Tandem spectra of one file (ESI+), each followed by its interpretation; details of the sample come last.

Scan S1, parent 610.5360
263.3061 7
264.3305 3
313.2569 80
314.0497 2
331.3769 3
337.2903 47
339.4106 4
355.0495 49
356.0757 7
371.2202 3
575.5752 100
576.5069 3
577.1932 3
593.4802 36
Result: Composition C37H72NO5+; not identified further. This scan alone may not settle the call. Much of the strong signal is not assigned to this ion. Retention 57.0 min.

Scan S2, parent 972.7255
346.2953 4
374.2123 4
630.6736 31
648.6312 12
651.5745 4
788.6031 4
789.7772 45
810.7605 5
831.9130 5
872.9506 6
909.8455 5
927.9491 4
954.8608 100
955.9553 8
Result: Tentative composition C54H102NO13+. This scan alone may not settle the call. Retention 57.7 min.

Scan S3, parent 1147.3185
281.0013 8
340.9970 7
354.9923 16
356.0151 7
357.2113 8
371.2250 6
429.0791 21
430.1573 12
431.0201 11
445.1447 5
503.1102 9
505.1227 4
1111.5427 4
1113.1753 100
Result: Tentative composition C54H60NaO26+. Much of the strong signal is not assigned to this ion. Retention 58.0 min.

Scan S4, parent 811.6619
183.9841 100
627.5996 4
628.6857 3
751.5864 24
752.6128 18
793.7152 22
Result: Tentative composition C47H92N2O6P+. This ion alone may not settle the call. Much of the strong signal is not assigned to this ion. Retention 58.1 min.

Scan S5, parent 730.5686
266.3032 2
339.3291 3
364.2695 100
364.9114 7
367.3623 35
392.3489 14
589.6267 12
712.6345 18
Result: Tentative composition C41H81NO7P+. This scan alone may not settle the call. Retention 58.5 min.

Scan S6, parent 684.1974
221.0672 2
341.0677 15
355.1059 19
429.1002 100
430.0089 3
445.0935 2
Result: Likely siloxane background ion. This scan alone may not settle the call. Retention 58.5 min.

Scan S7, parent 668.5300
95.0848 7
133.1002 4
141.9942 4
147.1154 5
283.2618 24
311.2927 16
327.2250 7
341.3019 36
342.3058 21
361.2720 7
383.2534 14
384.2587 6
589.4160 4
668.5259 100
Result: Low-mass fragments fit 147.1154 C11H15+, 133.1002 C10H13+, 95.0848 C7H11+. No confident formula. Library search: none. Retention 59.2 min.

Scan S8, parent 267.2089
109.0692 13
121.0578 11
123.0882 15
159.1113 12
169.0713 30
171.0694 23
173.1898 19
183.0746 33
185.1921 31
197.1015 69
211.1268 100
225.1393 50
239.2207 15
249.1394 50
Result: Composition C20H27+; not identified further. This scan alone may not settle the call. Much of the strong signal is not assigned to this ion. Retention 59.7 min.

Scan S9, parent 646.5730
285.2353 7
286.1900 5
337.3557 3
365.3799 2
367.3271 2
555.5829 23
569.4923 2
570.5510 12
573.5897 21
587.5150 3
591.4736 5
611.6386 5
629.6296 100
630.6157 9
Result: Likely inorganic or metal-containing ion. Retention 59.7 min.

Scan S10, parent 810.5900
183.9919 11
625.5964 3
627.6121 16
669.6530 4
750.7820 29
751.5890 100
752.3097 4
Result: Tentative composition C46H85NO8P+. This scan alone may not settle the call. Retention 60.2 min.

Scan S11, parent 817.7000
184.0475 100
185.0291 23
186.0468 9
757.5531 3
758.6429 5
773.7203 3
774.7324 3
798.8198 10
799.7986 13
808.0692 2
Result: Tentative composition C47H96N2O6P+. What was isolated is the M+2 isotope of that ion. Retention 61.7 min.

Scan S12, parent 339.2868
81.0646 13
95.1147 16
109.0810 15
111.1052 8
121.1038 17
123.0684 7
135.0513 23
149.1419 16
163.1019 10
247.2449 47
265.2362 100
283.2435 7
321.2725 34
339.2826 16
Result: Composition C21H39O3+; not identified further. This scan alone may not settle the call. Much of the strong signal is not assigned to this ion. Retention 61.8 min.

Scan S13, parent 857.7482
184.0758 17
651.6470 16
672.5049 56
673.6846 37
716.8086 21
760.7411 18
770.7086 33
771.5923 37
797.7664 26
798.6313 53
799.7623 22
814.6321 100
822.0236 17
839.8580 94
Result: Tentative composition C50H101N2O8+. Much of the strong signal is not assigned to this ion. Retention 62.1 min.

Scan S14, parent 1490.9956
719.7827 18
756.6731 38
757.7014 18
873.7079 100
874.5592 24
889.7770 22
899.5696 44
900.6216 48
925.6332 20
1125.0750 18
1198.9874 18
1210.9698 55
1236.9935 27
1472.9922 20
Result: Tentative composition C83H146NO17P2+. Much of the strong signal is not assigned to this ion. Retention 62.6 min.

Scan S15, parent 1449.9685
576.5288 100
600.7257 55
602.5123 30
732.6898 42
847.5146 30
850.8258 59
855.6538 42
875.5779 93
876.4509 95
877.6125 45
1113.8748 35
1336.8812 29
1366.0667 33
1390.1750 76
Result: Tentative composition C81H143O17P2+. Much of the strong signal is not assigned to this ion. Retention 62.8 min.

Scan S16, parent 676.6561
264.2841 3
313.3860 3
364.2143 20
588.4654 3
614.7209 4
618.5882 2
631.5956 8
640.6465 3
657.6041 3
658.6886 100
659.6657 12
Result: Likely inorganic or metal-containing ion. Retention 64.4 min.

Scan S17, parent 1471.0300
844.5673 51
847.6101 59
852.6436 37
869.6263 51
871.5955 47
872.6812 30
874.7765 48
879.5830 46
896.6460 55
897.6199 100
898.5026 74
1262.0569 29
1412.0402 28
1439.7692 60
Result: Tentative composition C81H150NO17P2+. Much of the strong signal is not assigned to this ion. Retention 64.9 min.

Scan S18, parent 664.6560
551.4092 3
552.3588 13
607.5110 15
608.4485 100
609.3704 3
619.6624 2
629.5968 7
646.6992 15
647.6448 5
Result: Tentative composition C43H86NO3+. This ion alone may not settle the call. Much of the strong signal is not assigned to this ion. Retention 65.4 min.

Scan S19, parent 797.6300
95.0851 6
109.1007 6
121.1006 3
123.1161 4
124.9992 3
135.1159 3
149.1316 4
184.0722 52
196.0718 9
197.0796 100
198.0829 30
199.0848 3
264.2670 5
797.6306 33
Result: Low-mass fragments fit 109.1007 C8H13+, 95.0851 C7H11+. No confident formula. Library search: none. Retention 66.2 min.

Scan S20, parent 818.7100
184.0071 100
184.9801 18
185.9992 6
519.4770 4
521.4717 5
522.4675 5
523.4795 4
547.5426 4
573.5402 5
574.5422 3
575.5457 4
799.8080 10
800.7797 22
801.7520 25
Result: Tentative composition C47H98N2O6P+. What was isolated is the M+1 isotope of that ion. Retention 67.2 min.

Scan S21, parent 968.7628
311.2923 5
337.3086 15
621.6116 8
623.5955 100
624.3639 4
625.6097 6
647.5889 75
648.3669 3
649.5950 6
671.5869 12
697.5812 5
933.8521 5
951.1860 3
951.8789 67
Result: Tentative composition C63H102NO6+. Retention 67.4 min.

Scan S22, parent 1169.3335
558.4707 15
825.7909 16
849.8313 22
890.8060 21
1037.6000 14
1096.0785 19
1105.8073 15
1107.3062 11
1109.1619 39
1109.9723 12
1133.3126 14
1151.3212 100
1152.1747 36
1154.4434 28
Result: Neutral losses: H2O to 1151.3212, 2 H2O to 1133.3126. No confident formula. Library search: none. Retention 68.2 min.

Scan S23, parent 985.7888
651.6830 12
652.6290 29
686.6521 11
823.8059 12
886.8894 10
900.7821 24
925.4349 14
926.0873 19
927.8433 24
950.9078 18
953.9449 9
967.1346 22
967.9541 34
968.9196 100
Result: Tentative composition C63H105N2O6+. This ion alone may not settle the call. Retention 68.3 min.

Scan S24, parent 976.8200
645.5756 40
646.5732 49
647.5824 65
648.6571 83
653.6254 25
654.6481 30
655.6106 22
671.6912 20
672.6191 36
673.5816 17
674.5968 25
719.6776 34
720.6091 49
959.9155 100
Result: Tentative composition C63H108NO6+. What was isolated is the M+2 isotope of that ion. Retention 68.7 min.

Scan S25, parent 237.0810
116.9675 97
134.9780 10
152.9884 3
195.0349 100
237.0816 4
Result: Probably not a sample metabolite as such: calcium adduct ion, CaC8H21O3S+. Retention 69.1 min.

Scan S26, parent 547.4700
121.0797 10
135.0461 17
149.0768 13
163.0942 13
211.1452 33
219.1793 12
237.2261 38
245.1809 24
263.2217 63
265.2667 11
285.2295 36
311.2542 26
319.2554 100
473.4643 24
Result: Composition C35H63O4+; not identified further. This scan alone may not settle the call. Much of the strong signal is not assigned to this ion. Retention 69.1 min.

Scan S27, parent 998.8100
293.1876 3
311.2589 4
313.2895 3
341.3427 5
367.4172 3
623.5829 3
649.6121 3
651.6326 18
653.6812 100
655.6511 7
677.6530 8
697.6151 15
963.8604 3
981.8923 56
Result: Tentative composition C65H108NO6+. Retention 69.4 min.
Assigned peaks: 653.6812: C46H87N+•; 677.6530: C48H85O+

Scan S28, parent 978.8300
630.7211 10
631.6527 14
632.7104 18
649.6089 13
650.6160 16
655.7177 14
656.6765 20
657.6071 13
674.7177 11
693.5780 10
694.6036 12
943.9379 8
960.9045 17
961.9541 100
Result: Tentative composition C63H110NO6+. What was isolated is the M+2 isotope of that ion. Retention 69.6 min.

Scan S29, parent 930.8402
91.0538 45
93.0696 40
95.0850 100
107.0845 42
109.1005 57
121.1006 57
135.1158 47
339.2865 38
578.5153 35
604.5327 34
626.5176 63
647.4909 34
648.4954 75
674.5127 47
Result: Tentative composition C59H112NO6+. Retention 69.7 min.
Assigned peaks: 91.0538: C7H7+; 93.0696: C7H9+; 95.0850: C7H11+; 107.0845: C8H11+; 109.1005: C8H13+; 121.1006: C9H13+; 135.1158: C10H15+; 339.2865: C21H39O3+

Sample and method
Sample origin: Mus musculus
Acquired on: LTQ Orbitrap Velos
Material: lung
Time: 7 days
Method: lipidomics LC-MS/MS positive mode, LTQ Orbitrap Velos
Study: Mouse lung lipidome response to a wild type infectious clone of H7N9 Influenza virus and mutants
